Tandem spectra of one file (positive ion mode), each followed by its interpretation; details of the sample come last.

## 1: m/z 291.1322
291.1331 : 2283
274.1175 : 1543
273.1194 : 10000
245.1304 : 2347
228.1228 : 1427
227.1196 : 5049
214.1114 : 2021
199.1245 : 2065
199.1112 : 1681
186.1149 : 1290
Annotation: Ion formula C15H19N2O4+; adduct and structure open. This scan alone may not settle the call. tR 98 s.

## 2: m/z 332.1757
332.1743 : 10000 = C18H23FN3O2+ precursor
330.1537 : 523
312.1698 : 314 = C18H22N3O2+
276.1133 : 584 = C14H15FN3O2+
262.1062 : 548
261.1043 : 4333 = C14H14FN2O2+
220.0666 : 2157
219.0561 : 877 = C11H8FN2O2+
219.0274 : 370
207.0587 : 347
Annotation: Tentative composition C18H23FN3O2+. (p = 0.59). tR 154 s.
Chance of each structure for C18H22FN3O2 [M+H]+: 0.09 COc1c(N2CCNC(C)C2)c(F)cc2c(=O)ccn(C3CC3)c12 (in silico); 0.04 COc1c(N2CCNCC2C)c(F)cc2c(=O)ccn(C3CC3)c12 (in silico); 0.87 none of these

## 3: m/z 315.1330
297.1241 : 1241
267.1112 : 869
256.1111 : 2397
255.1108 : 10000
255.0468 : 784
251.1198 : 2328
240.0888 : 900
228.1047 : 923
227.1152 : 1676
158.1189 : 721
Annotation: Tentative composition C17H19N2O4+. This scan alone may not settle the call. tR 157 s.

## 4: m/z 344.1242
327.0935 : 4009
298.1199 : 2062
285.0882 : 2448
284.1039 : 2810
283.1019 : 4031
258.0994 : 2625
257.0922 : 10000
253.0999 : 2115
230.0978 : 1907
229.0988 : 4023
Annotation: Precursor loses CH2O2 to 298.1199, C2H4O2 to 284.1039. Candidate ion formulas, none certain: C15H20F2N3O2S+ (score 0.46, explains 78%). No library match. tR 161 s.

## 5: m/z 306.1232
306.1250 : 10000 = C15H17FN3O3+ precursor
288.1122 : 2773 = C15H15FN3O2+
286.1189 : 2517 = C15H16N3O3+
268.1028 : 968
263.0862 : 1665
263.0741 : 1399
245.1072 : 2247 = C14H14FN2O+
245.0794 : 988 = C12H11N3O3+•
218.0387 : 909 = C12H7FO3+•
217.0418 : 1898 = C11H6FN2O2+
Annotation: Tentatively NCCNc1cc2c(cc1F)c(=O)c(C(=O)O)cn2C1CC1 (C15H16FN3O3, [M+H]+). (p = 0.50). tR 164 s.
Chance of each structure for C15H16FN3O3 [M+H]+: 0.50 NCCNc1cc2c(cc1F)c(=O)c(C(=O)O)cn2C1CC1; 0.50 none of these

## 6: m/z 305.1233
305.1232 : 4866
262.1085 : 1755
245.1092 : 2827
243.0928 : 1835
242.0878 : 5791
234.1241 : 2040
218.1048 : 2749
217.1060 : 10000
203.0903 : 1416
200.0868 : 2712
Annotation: Tentative composition C14H17N4O4+. This scan alone may not settle the call. tR 179 s.

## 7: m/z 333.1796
333.1796 : 844 = C18H25N2O4+ precursor
315.1711 : 861 = C18H23N2O3+
291.1306 : 3462
274.1227 : 1459
273.1243 : 10000 = C15H17N2O3+
273.0743 : 988
255.1094 : 689
245.1143 : 914
227.1166 : 1880 = C14H15N2O+
214.1194 : 545
Annotation: Likely formula C18H24N2O4 ([M+H]+, ion C18H25N2O4+). (p = 0.79). tR 202 s.

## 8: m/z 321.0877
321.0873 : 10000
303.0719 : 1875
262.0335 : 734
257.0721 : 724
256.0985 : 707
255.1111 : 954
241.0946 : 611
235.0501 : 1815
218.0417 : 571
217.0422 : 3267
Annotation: Tentatively Fenirofibrate, CC(C)(Oc1ccc(C(O)c2ccc(Cl)cc2)cc1)C(=O)O (C17H17ClO4, [M+H]+). tR 209 s.

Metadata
Source given for the study: animalia
MS platform: maXis
Preparation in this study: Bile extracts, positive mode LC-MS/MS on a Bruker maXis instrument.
Method: positive mode LC-MS/MS, maXis
Material: bile
Dataset: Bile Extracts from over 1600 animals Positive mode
Tags: Bile Acids, Animals, Bile Salts
